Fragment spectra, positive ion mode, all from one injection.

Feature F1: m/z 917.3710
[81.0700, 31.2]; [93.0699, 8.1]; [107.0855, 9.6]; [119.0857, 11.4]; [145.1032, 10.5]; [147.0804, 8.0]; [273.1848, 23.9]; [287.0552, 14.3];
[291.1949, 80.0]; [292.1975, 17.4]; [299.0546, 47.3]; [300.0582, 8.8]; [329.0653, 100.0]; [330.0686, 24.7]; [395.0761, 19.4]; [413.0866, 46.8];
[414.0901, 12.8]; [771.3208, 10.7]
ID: Small ions: 119.0857 C9H11+, 107.0855 C8H11+, 93.0699 C7H9+, 81.0700 C6H9+. Elutes at 293 s.

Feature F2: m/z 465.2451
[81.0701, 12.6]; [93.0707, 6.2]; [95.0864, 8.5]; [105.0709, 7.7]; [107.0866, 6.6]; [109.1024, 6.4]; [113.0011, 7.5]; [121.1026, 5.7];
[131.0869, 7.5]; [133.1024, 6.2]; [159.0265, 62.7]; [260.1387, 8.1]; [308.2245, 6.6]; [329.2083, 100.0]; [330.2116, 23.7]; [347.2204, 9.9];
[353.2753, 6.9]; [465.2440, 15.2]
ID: Best ion formula, uncertain: C23H38NaO8+. (p = 0.60). Elutes at 293 s.
Peak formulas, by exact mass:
- 81.0701 = C6H9+
- 93.0707 = C7H9+
- 95.0864 = C7H11+
- 159.0265 = C4H8NaO5+
- 329.2083 = C19H30NaO3+
- 465.2440 = C23H38NaO8+ (precursor)

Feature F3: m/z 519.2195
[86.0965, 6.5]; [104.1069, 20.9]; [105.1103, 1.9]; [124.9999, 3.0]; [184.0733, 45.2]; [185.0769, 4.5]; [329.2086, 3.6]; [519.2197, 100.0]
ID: Small ions: 104.1069 C5H14NO+, 86.0965 C5H12N+. Commonly read as 104.1069 (choline), though other structures fit. Elutes at 297 s.

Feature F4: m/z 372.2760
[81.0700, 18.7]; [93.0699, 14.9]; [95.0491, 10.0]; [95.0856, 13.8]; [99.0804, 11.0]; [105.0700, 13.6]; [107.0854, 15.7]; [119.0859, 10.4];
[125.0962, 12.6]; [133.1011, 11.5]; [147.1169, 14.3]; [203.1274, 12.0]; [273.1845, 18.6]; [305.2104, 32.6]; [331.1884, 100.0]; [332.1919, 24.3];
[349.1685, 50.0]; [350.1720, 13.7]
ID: Best ion formula, uncertain: C20H38NO5+. (p = 0.71). Elutes at 300 s.
Peak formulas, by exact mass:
- 81.0700 = C6H9+
- 93.0699 = C7H9+
- 95.0491 = C6H7O+
- 95.0856 = C7H11+
- 99.0804 = C6H11O+
- 105.0700 = C8H9+
- 107.0854 = C8H11+
- 119.0859 = C9H11+
- 125.0962 = C8H13O+
- 147.1169 = C11H15+
- 203.1274 = C10H19O4+
- 273.1845 = C18H25O2+
- 305.2104 = C19H29O3+

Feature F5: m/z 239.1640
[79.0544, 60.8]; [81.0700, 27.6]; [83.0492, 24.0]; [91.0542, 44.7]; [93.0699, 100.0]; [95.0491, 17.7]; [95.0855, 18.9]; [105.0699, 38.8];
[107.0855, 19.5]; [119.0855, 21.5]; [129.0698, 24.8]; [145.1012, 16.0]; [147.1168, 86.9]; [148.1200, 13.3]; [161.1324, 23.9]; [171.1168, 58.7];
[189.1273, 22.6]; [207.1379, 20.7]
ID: Ion C14H23O3+, likely [M+H]+ of C14H22O3; structure open. (p = 0.75). Elutes at 303 s.
Peak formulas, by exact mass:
- 79.0544 = C6H7+
- 81.0700 = C6H9+
- 83.0492 = C5H7O+
- 91.0542 = C7H7+
- 93.0699 = C7H9+
- 95.0491 = C6H7O+
- 95.0855 = C7H11+
- 105.0699 = C8H9+
- 107.0855 = C8H11+
- 119.0855 = C9H11+
- 129.0698 = C10H9+
- 145.1012 = C11H13+
- 147.1168 = C11H15+
- 161.1324 = C12H17+
- 171.1168 = C13H15+
- 189.1273 = C13H17O+
- 207.1379 = C13H19O2+

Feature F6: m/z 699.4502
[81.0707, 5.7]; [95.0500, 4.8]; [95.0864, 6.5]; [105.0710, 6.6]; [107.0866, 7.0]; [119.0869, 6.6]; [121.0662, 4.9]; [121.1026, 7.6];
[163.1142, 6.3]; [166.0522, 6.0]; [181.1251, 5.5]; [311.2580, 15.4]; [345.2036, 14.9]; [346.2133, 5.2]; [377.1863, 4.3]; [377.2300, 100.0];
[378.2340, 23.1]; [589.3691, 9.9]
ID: Small ions: 95.0864 C7H11+, 81.0707 C6H9+. Elutes at 304 s.

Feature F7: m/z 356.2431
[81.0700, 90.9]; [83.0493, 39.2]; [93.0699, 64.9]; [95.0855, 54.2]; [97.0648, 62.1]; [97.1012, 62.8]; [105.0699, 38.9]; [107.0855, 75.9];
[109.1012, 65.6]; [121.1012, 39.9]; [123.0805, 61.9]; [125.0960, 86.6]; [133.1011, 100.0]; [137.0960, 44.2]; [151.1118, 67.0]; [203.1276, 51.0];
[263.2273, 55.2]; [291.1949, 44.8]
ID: Best ion formula, uncertain: C19H34NO5+. (p = 0.83). Elutes at 304 s.
Peak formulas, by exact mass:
- 81.0700 = C6H9+
- 83.0493 = C5H7O+
- 93.0699 = C7H9+
- 95.0855 = C7H11+
- 97.0648 = C6H9O+
- 97.1012 = C7H13+
- 105.0699 = C8H9+
- 107.0855 = C8H11+
- 109.1012 = C8H13+
- 123.0805 = C8H11O+
- 125.0960 = C8H13O+
- 137.0960 = C9H13O+
- 151.1118 = C10H15O+
- 203.1276 = C10H19O4+
- 291.1949 = C18H27O3+

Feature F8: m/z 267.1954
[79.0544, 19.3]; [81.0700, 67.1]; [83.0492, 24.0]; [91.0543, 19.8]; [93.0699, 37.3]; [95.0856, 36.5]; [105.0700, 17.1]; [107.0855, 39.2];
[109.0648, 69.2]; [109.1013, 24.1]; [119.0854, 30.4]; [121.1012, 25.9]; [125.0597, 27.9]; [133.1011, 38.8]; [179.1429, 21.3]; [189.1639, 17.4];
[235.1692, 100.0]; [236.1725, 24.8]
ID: A weak lead: FA 15:3;O methyl ester, C16H26O3, [M+H]+. (p = 0.56). Elutes at 314 s.
Peak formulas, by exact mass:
- 79.0544 = C6H7+
- 81.0700 = C6H9+
- 83.0492 = C5H7O+
- 91.0543 = C7H7+
- 93.0699 = C7H9+
- 95.0856 = C7H11+
- 105.0700 = C8H9+
- 107.0855 = C8H11+
- 109.0648 = C7H9O+
- 109.1013 = C8H13+
- 119.0854 = C9H11+
- 125.0597 = C7H9O2+
- 179.1429 = C12H19O+
- 189.1639 = C14H21+
- 235.1692 = C15H23O2+

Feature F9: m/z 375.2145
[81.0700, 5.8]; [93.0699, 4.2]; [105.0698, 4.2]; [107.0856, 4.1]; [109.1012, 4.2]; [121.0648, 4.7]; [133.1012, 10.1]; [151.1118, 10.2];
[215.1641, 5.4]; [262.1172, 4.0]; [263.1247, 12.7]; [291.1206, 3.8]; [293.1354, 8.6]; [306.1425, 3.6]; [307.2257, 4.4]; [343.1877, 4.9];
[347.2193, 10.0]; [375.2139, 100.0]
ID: Best ion formula, uncertain: C20H32NaO5+. (p = 0.75). Elutes at 315 s.
Peak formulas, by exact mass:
- 81.0700 = C6H9+
- 93.0699 = C7H9+
- 105.0698 = C8H9+
- 107.0856 = C8H11+
- 109.1012 = C8H13+
- 121.0648 = C8H9O+
- 151.1118 = C10H15O+
- 215.1641 = C12H23O3+
- 262.1172 = C13H19NaO4+•
- 263.1247 = C13H20NaO4+
- 291.1206 = C14H20NaO5+
- 293.1354 = C14H22NaO5+
- 306.1425 = C15H23NaO5+•
- 343.1877 = C19H28NaO4+
- 347.2193 = C19H32NaO4+
- 375.2139 = C20H32NaO5+ (precursor)

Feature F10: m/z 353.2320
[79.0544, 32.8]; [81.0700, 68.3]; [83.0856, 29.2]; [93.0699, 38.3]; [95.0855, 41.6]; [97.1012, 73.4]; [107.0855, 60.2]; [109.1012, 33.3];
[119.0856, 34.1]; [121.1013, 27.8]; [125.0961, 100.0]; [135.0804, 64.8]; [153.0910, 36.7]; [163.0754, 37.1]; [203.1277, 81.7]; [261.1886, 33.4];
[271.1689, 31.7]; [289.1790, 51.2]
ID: Ion C20H33O5+, likely [M+H]+ of C20H32O5; structure open. This scan alone may not settle the call. (p = 0.82). Elutes at 315 s.
Peak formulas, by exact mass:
- 79.0544 = C6H7+
- 81.0700 = C6H9+
- 83.0856 = C6H11+
- 93.0699 = C7H9+
- 95.0855 = C7H11+
- 97.1012 = C7H13+
- 107.0855 = C8H11+
- 109.1012 = C8H13+
- 119.0856 = C9H11+
- 125.0961 = C8H13O+
- 135.0804 = C9H11O+
- 153.0910 = C9H13O2+
- 163.0754 = C10H11O2+
- 203.1277 = C10H19O4+
- 271.1689 = C18H23O2+
- 289.1790 = C18H25O3+

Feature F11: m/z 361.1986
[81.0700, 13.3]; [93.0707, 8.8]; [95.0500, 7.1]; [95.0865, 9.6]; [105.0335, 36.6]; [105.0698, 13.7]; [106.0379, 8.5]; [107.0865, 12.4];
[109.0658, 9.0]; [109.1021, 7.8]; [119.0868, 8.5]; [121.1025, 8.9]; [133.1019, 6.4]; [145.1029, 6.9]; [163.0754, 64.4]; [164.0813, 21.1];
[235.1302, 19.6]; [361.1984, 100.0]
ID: Ion C19H30NaO5+, likely [M+Na]+ of C19H30O5; structure open. (p = 0.75). Elutes at 316 s.
Peak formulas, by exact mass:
- 81.0700 = C6H9+
- 93.0707 = C7H9+
- 95.0500 = C6H7O+
- 95.0865 = C7H11+
- 105.0335 = C7H5O+
- 105.0698 = C8H9+
- 109.0658 = C7H9O+
- 109.1021 = C8H13+
- 163.0754 = C10H11O2+
- 235.1302 = C12H20NaO3+
- 361.1984 = C19H30NaO5+ (precursor)

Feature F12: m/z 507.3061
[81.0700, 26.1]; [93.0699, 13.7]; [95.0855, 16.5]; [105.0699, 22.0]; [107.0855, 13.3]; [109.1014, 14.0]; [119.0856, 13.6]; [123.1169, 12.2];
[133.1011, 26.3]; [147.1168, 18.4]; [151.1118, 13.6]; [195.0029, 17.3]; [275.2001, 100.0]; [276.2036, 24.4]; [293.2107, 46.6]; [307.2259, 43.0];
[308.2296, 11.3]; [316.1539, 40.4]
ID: Ion C27H43N2O7+, likely [M+NH4]+ of C27H39NO7; structure open. (p = 0.76). Elutes at 319 s.
Peak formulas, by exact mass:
- 81.0700 = C6H9+
- 93.0699 = C7H9+
- 95.0855 = C7H11+
- 105.0699 = C8H9+
- 107.0855 = C8H11+
- 109.1014 = C8H13+
- 119.0856 = C9H11+
- 123.1169 = C9H15+
- 147.1168 = C11H15+
- 151.1118 = C10H15O+
- 275.2001 = C18H27O2+
- 293.2107 = C18H29O3+
- 307.2259 = C19H31O3+
- 316.1539 = C18H22NO4+

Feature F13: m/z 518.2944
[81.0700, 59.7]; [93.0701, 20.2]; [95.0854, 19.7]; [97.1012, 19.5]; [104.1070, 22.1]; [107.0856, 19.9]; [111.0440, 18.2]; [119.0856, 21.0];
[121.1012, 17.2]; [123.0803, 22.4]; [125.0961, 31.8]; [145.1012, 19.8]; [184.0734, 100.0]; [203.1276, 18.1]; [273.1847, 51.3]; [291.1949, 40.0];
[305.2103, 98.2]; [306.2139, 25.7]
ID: Small ions: 145.1012 C11H13+, 119.0856 C9H11+, 107.0856 C8H11+, 104.1070 C5H14NO+, 97.1012 C7H13+, 95.0854 C7H11+, 93.0701 C7H9+, 81.0700 C6H9+. Commonly read as 104.1070 (choline), though other structures fit. Elutes at 320 s.

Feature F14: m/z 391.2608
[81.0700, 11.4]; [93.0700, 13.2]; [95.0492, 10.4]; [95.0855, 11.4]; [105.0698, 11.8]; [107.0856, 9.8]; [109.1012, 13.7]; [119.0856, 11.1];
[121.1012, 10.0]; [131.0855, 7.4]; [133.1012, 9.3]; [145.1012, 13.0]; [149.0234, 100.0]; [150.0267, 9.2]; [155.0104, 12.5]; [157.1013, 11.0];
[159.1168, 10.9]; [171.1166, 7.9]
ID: Small ions: 171.1166 C13H15+, 159.1168 C12H15+, 157.1013 C12H13+, 145.1012 C11H13+, 131.0855 C10H11+, 119.0856 C9H11+, 109.1012 C8H13+, 107.0856 C8H11+, 105.0698 C8H9+, 95.0855 C7H11+, 93.0700 C7H9+, 81.0700 C6H9+. Formula candidates: C20H40O5P+ (score 0.14, explains 96%); C22H35N2O4+ (score 0.10, explains 91%). Elutes at 326 s.

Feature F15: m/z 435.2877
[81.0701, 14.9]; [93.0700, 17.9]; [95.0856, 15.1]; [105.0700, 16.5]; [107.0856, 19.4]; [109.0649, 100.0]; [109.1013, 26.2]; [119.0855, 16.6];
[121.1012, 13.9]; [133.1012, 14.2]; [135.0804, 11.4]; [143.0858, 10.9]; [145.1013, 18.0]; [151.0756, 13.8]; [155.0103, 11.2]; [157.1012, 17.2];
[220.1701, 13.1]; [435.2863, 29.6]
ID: Best ion formula, uncertain: C29H39O3+. This scan alone may not settle the call. (p = 0.84). Elutes at 327 s.
Peak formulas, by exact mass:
- 81.0701 = C6H9+
- 93.0700 = C7H9+
- 95.0856 = C7H11+
- 105.0700 = C8H9+
- 107.0856 = C8H11+
- 109.0649 = C7H9O+
- 109.1013 = C8H13+
- 119.0855 = C9H11+
- 135.0804 = C9H11O+
- 143.0858 = C11H11+
- 145.1013 = C11H13+
- 151.0756 = C9H11O2+
- 157.1012 = C12H13+
- 435.2863 = C29H39O3+ (precursor)

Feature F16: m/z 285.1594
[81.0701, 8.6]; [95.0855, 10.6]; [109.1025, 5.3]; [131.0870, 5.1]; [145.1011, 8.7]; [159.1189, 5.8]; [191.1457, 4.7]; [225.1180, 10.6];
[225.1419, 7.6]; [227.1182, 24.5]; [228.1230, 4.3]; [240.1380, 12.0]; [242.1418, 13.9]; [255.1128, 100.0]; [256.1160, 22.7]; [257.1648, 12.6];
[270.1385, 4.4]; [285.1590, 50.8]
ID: Ion C17H21N2O2+, likely [M+H]+ of C17H20N2O2; structure open. (p = 0.88). Elutes at 332 s.
Peak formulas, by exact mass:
- 81.0701 = C6H9+
- 95.0855 = C7H11+
- 145.1011 = C11H13+
- 227.1182 = C14H15N2O+
- 240.1380 = C16H18NO+
- 242.1418 = C15H18N2O+•
- 255.1128 = C15H15N2O2+
- 257.1648 = C16H21N2O+
- 285.1590 = C17H21N2O2+ (precursor)

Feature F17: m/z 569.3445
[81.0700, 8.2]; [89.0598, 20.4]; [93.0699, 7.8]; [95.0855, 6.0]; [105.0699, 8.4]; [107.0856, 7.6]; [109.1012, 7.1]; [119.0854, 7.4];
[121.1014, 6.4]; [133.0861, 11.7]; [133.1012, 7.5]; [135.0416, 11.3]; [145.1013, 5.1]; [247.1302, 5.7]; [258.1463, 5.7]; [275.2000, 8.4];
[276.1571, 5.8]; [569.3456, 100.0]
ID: Best ion formula, uncertain: C32H50NaO7+. (p = 0.57). Elutes at 332 s.
Peak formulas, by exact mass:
- 81.0700 = C6H9+
- 93.0699 = C7H9+
- 95.0855 = C7H11+
- 105.0699 = C8H9+
- 107.0856 = C8H11+
- 109.1012 = C8H13+
- 119.0854 = C9H11+
- 135.0416 = C6H8NaO2+
- 145.1013 = C11H13+
- 247.1302 = C13H20NaO3+
- 275.2000 = C18H27O2+
- 569.3456 = C32H50NaO7+ (precursor)

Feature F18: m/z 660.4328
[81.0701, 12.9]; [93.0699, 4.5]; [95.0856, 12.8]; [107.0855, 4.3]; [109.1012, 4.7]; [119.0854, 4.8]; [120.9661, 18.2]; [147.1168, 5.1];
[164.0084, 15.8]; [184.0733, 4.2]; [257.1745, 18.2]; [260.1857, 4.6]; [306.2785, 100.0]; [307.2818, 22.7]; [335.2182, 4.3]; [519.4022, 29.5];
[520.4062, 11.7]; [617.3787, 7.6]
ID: Small ions: 147.1168 C11H15+, 95.0856 C7H11+, 81.0701 C6H9+. Elutes at 332 s.

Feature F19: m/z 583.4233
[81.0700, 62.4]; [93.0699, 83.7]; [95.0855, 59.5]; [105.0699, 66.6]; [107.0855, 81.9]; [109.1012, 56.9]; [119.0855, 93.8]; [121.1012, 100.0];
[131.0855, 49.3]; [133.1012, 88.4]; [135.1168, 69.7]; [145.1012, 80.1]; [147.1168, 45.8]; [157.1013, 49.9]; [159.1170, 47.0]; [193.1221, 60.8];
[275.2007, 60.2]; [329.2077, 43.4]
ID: Small ions: 159.1170 C12H15+, 157.1013 C12H13+, 147.1168 C11H15+, 145.1012 C11H13+, 135.1168 C10H15+, 131.0855 C10H11+, 119.0855 C9H11+, 109.1012 C8H13+, 107.0855 C8H11+, 105.0699 C8H9+, 95.0855 C7H11+, 93.0699 C7H9+, 81.0700 C6H9+. Formula candidates: C33H59O8+ (score 0.20, explains 96%). Elutes at 333 s.

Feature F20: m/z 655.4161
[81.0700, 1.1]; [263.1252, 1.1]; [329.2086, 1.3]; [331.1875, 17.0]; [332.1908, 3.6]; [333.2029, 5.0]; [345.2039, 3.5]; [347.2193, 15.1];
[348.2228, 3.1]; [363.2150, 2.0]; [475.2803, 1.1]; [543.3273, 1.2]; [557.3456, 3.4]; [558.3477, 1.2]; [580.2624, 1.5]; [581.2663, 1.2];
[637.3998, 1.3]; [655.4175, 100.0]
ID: Best ion formula, uncertain: C37H60NaO8+. Another ion of the same compound would help confirm this. (p = 0.63). Elutes at 333 s.
Peak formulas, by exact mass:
- 81.0700 = C6H9+
- 263.1252 = C13H20NaO4+
- 329.2086 = C19H30NaO3+
- 331.1875 = C18H28NaO4+
- 333.2029 = C18H30NaO4+
- 345.2039 = C19H30NaO4+
- 347.2193 = C19H32NaO4+
- 543.3273 = C30H48NaO7+
- 655.4175 = C37H60NaO8+ (precursor)

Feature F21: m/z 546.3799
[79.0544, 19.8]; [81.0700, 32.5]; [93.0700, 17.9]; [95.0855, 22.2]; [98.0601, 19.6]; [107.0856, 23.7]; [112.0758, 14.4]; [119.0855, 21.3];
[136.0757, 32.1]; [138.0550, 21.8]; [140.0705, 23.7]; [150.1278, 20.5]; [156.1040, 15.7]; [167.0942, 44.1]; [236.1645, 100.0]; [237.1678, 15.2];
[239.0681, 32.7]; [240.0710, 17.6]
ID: Best ion formula, uncertain: C32H52NO6+. This scan alone may not settle the call. (p = 0.65). Elutes at 334 s.
Peak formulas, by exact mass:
- 79.0544 = C6H7+
- 81.0700 = C6H9+
- 93.0700 = C7H9+
- 95.0855 = C7H11+
- 98.0601 = C5H8NO+
- 107.0856 = C8H11+
- 112.0758 = C6H10NO+
- 119.0855 = C9H11+
- 136.0757 = C8H10NO+
- 138.0550 = C7H8NO2+
- 140.0705 = C7H10NO2+
- 150.1278 = C10H16N+
- 167.0942 = C9H13NO2+•
- 236.1645 = C14H22NO2+

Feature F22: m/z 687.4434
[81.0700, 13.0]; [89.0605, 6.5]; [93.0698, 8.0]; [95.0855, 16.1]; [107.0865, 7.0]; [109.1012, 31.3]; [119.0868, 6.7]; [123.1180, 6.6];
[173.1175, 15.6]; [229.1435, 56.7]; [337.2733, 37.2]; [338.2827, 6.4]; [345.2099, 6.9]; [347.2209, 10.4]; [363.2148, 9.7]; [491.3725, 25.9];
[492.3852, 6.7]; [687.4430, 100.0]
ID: Small ions: 173.1175 C9H17O3+, 109.1012 C8H13+, 95.0855 C7H11+, 93.0698 C7H9+, 89.0605 C4H9O2+, 81.0700 C6H9+. Formula candidates: C35H63N2O11+ (score 0.10, explains 89%). Elutes at 335 s.

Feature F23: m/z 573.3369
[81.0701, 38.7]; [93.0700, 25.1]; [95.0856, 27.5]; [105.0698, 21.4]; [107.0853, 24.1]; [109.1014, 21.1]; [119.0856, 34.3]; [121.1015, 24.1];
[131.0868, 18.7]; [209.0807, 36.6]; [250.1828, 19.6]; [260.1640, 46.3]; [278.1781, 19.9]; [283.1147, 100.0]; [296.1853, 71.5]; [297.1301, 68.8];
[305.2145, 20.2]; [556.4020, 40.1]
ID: Small ions: 119.0856 C9H11+, 109.1014 C8H13+, 107.0853 C8H11+, 105.0698 C8H9+, 95.0856 C7H11+, 93.0700 C7H9+, 81.0701 C6H9+. Elutes at 336 s.

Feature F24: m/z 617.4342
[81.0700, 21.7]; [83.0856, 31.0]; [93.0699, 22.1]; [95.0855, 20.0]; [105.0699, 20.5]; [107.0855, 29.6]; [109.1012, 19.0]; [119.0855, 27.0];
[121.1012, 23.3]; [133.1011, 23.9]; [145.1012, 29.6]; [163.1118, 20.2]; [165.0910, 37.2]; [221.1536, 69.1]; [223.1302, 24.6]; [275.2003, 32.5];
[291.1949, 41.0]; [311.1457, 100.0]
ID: Small ions: 145.1012 C11H13+, 119.0855 C9H11+, 109.1012 C8H13+, 107.0855 C8H11+, 105.0699 C8H9+, 95.0855 C7H11+, 93.0699 C7H9+, 83.0856 C6H11+, 81.0700 C6H9+. Elutes at 338 s.

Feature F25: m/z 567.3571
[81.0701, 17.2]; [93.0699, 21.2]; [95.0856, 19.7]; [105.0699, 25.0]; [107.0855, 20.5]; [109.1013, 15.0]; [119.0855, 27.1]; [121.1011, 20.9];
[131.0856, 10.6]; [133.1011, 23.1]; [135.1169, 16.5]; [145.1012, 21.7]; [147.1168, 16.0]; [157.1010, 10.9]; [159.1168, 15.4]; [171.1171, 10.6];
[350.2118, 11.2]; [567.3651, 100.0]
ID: Small ions: 171.1171 C13H15+, 159.1168 C12H15+, 157.1010 C12H13+, 147.1168 C11H15+, 145.1012 C11H13+, 135.1169 C10H15+, 131.0856 C10H11+, 119.0855 C9H11+, 109.1013 C8H13+, 107.0855 C8H11+, 105.0699 C8H9+, 95.0856 C7H11+, 93.0699 C7H9+, 81.0701 C6H9+. Formula candidates: C37H47N2O3+ (score 0.08, explains 100%). Elutes at 340 s.

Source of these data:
Organism: Zea mays with Bacillus subtilis
Instrument: Q-Exactive
Preparation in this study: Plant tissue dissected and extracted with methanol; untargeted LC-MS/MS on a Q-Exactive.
Treatment: Bacillus subtilis inoculation
Extract: methanol
Material: corn plant tissue
Dataset: Corn-Bacillus Interaction V
MassIVE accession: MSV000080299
